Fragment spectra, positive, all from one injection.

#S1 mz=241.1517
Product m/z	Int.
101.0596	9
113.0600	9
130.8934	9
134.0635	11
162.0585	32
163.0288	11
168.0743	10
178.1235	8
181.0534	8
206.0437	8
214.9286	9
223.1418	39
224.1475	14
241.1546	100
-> Precursor loses H2O to 223.1418. No formula scored well. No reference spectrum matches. Retention time: 35 s.

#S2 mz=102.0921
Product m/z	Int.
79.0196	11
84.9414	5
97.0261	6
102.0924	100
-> Composition C5H12NO+; not identified further. This scan alone may not settle the call. Retention time: 59 s.

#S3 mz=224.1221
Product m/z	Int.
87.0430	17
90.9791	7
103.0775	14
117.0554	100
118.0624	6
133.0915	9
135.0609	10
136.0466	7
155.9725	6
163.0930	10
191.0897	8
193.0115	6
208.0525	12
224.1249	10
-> Fragments with one fitting formula: 87.0430 C4H7O2+. No formula scored well. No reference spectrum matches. Retention time: 119 s.

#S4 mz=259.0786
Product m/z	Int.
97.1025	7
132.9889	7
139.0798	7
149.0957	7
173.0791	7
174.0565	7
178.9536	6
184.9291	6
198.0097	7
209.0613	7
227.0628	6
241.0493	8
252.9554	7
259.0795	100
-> Ion formula probably C8H15N6S2+. This scan alone may not settle the call. Retention time: 120 s.

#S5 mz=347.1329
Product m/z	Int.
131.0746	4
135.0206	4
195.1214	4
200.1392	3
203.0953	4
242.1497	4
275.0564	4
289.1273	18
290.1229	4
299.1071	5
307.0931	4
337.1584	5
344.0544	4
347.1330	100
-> Ion formula probably C14H20N4NaO5+. Another ion of the same compound would help confirm this. Retention time: 154 s.

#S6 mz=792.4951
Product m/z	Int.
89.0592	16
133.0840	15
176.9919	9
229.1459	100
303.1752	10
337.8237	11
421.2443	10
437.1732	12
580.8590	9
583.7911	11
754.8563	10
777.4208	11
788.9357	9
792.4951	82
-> Fragments with one fitting formula: 89.0592 C4H9O2+. No formula scored well. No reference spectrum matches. Retention time: 253 s.

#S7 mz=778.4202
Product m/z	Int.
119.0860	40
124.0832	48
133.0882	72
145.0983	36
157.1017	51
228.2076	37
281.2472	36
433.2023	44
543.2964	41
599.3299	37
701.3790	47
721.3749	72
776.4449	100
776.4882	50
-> Fragments with one fitting formula: 157.1017 C12H13+, 119.0860 C9H11+. No formula scored well. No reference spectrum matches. Retention time: 363 s.

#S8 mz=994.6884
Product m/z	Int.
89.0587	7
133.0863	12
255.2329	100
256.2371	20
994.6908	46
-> Fragments with one fitting formula: 89.0587 C4H9O2+. No formula scored well. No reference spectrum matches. Retention time: 405 s.

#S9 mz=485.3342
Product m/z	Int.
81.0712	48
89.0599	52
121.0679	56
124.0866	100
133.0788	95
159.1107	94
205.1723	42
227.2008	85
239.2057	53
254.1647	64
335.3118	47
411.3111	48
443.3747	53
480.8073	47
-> Fragments with one fitting formula: 89.0599 C4H9O2+. No formula scored well. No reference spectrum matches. Retention time: 437 s.

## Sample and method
Source: Homo sapiens
Mass spectrometer: maXis
Study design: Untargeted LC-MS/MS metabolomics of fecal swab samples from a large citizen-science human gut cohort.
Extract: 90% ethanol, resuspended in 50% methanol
Clinical group: unhealthy (not otherwise specified)
Material: feces
Dataset: AmericanGut3K dataset
